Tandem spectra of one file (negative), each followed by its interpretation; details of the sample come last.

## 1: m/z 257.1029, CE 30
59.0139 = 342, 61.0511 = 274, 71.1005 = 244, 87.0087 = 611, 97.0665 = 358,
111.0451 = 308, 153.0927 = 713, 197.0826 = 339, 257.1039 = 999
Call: Best ion formula, uncertain: C12H17O6-. Estimated probability 0.84. The spectrum may be mixed. RT 495 s.
Peaks:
59.0139 C2H3O2-
87.0087 C3H3O3-
97.0665 C6H9O-
111.0451 C6H7O2-
153.0927 C9H13O2-
197.0826 C10H13O4- (loss of C2H4O2)
257.1039 C12H17O6- precursor

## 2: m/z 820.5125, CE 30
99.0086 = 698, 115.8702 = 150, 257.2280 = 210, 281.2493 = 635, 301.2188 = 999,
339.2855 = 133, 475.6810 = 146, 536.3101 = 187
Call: Best ion formula, uncertain: C45H75NO10P-. RT 495 s.

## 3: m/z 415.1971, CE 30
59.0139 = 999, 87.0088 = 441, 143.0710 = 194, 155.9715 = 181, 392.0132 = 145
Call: Best ion formula, uncertain: C20H31O9-. Estimated probability 0.71. The spectrum may be mixed. RT 495 s.
Peaks:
59.0139 C2H3O2-
87.0088 C3H3O3-
143.0710 C7H11O3-

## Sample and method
Mass spectrometer: Thermo Orbitrap ID-X Tribrid
Study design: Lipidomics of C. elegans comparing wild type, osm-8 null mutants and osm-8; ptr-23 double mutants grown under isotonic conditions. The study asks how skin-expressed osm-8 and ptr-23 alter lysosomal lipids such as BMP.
Method: negative mode lipidomics, C18
Run type: pooled QC
Sample: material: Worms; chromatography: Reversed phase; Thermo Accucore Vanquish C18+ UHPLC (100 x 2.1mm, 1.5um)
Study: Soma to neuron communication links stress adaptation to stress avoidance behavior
